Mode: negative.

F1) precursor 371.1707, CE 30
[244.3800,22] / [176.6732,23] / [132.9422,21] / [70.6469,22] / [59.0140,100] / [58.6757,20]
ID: Composition C18H27O8-; not identified further. This scan alone may not settle the call. Some main peaks are unassigned, so the spectrum may be mixed. The spectrum may be mixed. tR 250 s.

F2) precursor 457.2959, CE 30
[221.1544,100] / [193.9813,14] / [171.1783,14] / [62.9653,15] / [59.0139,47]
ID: Tentative formulas, best first: C28H41O5- 0.54. The first would be C28H42O5 as [M-H]-. Assuming C28H41O5-: peaks explained: 221.1544 C14H21O2-, 59.0139 C2H3O2-. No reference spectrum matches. The spectrum may be mixed. tR 251 s.

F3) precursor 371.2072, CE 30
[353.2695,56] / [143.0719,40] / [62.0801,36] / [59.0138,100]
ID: Best ion formula, uncertain: C19H31O7-. Confidence 0.90. The spectrum may be mixed. tR 248 s.
Peak assignments: m/z 59.0138 C2H3O2- | m/z 143.0719 C7H11O3-

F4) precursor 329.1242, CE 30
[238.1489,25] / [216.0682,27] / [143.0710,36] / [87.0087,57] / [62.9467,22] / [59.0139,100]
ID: Composition C15H21O8-; not identified further. This scan alone may not settle the call. Confidence 0.92. The spectrum may be mixed. tR 250 s.
Peak assignments: m/z 59.0139 C2H3O2- | m/z 87.0087 C3H3O3- | m/z 143.0710 C7H11O3-

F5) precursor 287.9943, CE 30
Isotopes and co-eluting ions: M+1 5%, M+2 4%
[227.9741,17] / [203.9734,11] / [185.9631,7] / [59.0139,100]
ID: Precursor loses C2H4O2 to 227.9741. Tentative formulas, best first: C8H8N3O5P2- 0.52; C6H11NO8PS- 0.33. The first would be C8H9N3O5P2 as [M-H]-. Assuming C8H8N3O5P2-: main product ions: 227.9741 C6H4N3O3P2-, 203.9734 C4H4N3O3P2-, 59.0139 C2H3O2-. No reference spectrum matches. tR 251 s.

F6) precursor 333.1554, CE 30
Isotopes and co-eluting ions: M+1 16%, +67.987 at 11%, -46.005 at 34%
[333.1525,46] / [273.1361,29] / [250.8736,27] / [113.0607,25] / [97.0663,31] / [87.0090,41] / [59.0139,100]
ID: Best ion formula, uncertain: C15H25O8-. Confidence 0.74. tR 249 s.
Peak assignments: m/z 59.0139 C2H3O2- | m/z 87.0090 C3H3O3- | m/z 97.0663 C6H9O- | m/z 113.0607 C6H9O2- | m/z 333.1525 C15H25O8- precursor

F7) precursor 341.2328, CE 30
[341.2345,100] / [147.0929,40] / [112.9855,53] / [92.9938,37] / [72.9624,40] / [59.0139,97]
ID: Best ion formula, uncertain: C19H33O5-. The spectrum may be mixed. tR 248 s.

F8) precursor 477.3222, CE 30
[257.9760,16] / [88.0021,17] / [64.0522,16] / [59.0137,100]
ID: Composition C28H45O6-; not identified further. This scan alone may not settle the call. Confidence 0.92. The spectrum may be mixed. tR 248 s.
Peak assignments: m/z 59.0137 C2H3O2-

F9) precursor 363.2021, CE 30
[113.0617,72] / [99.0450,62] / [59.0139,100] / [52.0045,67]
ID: Best ion formula, uncertain: C17H31O8-. Confidence 0.72. The spectrum may be mixed. tR 248 s.
Peak assignments: m/z 59.0139 C2H3O2- | m/z 99.0450 C5H7O2- | m/z 113.0617 C6H9O2-

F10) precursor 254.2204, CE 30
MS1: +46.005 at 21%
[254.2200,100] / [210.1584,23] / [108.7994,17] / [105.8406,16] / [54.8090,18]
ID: Composition C16H29O2-; not identified further. What was isolated is the M+1 isotope of that ion. tR 249 s.

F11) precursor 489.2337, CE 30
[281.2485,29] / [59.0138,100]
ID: Best ion formula, uncertain: C23H37O11-. This scan alone may not settle the call. Confidence 0.81. The spectrum may be mixed. tR 248 s.
Peak assignments: m/z 59.0138 C2H3O2- | m/z 281.2485 C18H33O2-

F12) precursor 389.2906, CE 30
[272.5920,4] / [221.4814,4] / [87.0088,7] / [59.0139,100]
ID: Composition C21H41O6-; not identified further. This scan alone may not settle the call. Confidence 0.96. The spectrum may be mixed. tR 249 s.
Peak assignments: m/z 59.0139 C2H3O2- | m/z 87.0088 C3H3O3-

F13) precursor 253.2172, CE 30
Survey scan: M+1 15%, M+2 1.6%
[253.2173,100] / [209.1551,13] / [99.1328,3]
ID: Composition C16H29O2-; not identified further. This scan alone may not settle the call. Confidence 0.98. tR 249 s.
Peak assignments: m/z 209.1551 C13H21O2- | m/z 253.2173 C16H29O2- precursor

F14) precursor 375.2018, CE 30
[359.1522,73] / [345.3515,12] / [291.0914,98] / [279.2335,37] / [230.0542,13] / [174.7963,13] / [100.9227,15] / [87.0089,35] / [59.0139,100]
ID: Best ion formula, uncertain: C18H31O8-. This scan alone may not settle the call. Some main peaks are unassigned, so the spectrum may be mixed. The spectrum may be mixed. tR 251 s.

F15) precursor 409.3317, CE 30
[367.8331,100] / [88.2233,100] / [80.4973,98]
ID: Best ion formula, uncertain: C25H45O4-. This scan alone may not settle the call. The spectrum may be mixed. tR 249 s.

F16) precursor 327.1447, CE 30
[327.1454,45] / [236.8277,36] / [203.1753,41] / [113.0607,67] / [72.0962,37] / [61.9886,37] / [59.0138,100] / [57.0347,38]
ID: Best ion formula, uncertain: C16H23O7-. This scan alone may not settle the call. Confidence 0.89. The spectrum may be mixed. tR 250 s.
Peak assignments: m/z 57.0347 C3H5O- | m/z 59.0138 C2H3O2- | m/z 113.0607 C6H9O2- | m/z 327.1454 C16H23O7- precursor

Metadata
Mass spectrometer: Thermo Orbitrap ID-X Tribrid
Run type: pooled QC
Method: negative mode lipidomics, C18
This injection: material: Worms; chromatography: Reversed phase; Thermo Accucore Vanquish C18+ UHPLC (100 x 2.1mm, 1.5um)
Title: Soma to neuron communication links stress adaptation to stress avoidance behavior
